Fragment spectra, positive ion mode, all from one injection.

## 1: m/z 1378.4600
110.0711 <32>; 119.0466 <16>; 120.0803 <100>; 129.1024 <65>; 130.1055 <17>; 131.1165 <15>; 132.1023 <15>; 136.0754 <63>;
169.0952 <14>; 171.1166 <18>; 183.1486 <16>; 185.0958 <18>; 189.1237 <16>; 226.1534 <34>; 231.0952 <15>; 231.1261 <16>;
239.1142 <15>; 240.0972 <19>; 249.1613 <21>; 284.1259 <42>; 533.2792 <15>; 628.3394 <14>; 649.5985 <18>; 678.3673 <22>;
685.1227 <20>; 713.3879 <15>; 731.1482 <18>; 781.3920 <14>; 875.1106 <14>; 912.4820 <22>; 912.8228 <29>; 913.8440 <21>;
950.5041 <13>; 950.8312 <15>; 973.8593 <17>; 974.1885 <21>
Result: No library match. No confident formula. By mass alone: 171.1166 C13H15+, 136.0754 C8H10NO+, 132.1023 C6H14NO2+. Eluted at 6.7 min.

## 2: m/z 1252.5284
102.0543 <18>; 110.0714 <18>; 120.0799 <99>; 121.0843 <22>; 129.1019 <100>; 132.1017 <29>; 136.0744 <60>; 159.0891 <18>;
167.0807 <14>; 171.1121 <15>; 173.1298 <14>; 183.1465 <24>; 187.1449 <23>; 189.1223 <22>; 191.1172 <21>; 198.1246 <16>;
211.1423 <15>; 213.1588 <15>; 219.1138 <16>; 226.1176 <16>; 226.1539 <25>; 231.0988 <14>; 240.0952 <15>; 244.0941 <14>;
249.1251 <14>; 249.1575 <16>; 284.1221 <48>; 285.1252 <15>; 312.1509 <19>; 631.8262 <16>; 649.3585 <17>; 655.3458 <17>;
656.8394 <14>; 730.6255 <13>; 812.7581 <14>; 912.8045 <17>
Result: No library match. No confident formula. By mass alone: 132.1017 C6H14NO2+, 102.0543 C4H8NO2+. Eluted at 6.7 min.

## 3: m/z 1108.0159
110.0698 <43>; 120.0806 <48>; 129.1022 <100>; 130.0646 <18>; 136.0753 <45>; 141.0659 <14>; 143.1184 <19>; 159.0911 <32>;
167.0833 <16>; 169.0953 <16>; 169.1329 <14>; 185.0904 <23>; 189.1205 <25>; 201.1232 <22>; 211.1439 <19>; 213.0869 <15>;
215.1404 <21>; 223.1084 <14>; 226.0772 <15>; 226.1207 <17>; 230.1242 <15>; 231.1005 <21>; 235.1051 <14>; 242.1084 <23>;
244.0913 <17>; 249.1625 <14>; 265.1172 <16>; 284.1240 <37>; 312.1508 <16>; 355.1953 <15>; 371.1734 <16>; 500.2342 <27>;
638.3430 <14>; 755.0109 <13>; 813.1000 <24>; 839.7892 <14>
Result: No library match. No confident formula. By mass alone: 159.0911 C10H11N2+, 130.0646 C9H8N+. Eluted at 6.7 min.

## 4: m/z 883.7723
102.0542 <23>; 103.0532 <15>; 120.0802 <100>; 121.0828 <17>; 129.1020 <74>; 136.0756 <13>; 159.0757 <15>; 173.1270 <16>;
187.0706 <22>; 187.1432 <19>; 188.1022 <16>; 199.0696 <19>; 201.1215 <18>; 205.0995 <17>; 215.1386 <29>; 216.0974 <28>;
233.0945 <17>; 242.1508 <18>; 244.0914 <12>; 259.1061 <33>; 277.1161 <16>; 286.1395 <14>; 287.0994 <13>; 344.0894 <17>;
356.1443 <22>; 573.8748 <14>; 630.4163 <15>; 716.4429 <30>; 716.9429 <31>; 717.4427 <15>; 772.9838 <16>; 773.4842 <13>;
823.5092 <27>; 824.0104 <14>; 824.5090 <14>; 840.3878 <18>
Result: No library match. No confident formula. By mass alone: 136.0756 C8H10NO+, 103.0532 C8H7+, 102.0542 C4H8NO2+. Eluted at 6.7 min.

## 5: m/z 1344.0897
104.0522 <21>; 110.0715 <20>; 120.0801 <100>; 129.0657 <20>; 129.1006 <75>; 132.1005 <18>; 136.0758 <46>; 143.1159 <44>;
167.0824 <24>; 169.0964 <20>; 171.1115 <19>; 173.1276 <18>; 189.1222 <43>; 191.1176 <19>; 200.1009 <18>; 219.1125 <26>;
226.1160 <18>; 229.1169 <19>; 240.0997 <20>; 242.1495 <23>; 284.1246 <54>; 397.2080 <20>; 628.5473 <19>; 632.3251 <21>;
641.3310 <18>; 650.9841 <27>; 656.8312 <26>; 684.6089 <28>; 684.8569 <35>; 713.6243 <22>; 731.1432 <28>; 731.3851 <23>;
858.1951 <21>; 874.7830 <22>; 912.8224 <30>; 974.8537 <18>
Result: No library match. No confident formula. By mass alone: 136.0758 C8H10NO+. Eluted at 6.7 min.

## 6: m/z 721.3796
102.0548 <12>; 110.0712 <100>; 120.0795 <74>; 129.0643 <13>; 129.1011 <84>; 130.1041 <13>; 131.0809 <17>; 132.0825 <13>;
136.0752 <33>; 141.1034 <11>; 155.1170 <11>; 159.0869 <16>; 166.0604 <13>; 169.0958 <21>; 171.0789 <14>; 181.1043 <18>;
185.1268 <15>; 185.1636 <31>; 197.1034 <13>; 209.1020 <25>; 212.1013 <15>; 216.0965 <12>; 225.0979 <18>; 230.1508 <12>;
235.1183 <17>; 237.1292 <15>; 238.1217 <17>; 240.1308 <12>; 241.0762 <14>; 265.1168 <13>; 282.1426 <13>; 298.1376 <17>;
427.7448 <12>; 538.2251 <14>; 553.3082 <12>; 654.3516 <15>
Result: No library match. No confident formula. By mass alone: 131.0809 C5H11N2O2+, 102.0548 C4H8NO2+. Eluted at 6.7 min.

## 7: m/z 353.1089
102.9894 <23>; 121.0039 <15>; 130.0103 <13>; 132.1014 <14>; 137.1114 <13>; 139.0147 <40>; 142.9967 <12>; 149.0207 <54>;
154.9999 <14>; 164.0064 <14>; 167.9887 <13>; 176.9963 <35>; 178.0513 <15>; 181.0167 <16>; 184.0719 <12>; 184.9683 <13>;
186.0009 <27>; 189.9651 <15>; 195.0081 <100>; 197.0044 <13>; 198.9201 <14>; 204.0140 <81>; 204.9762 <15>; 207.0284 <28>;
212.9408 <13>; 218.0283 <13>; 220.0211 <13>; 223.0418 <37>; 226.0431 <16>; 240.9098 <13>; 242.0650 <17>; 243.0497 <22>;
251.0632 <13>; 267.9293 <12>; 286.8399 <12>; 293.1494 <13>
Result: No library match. No confident formula. By mass alone: 142.9967 C5H3O5+. Eluted at 6.8 min.

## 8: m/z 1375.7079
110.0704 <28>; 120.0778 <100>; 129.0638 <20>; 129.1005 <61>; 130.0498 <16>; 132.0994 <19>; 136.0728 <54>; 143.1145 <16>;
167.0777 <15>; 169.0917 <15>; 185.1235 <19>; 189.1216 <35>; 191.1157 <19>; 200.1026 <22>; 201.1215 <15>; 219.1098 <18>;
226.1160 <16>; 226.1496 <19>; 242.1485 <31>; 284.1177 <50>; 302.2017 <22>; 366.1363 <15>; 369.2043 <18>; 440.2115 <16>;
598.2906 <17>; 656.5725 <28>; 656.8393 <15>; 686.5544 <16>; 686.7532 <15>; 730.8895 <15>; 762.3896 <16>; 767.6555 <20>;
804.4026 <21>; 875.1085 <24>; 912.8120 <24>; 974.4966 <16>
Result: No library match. No confident formula. By mass alone: 130.0498 C5H8NO3+, 110.0704 C5H8N3+. Eluted at 6.8 min.

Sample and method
Sample origin: Homo sapiens
Instrument: maXis
Method: aqueous extract, maXis
Material: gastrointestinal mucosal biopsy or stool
Dataset: Human dataset
Keywords: Human, Gastrointestinal tract
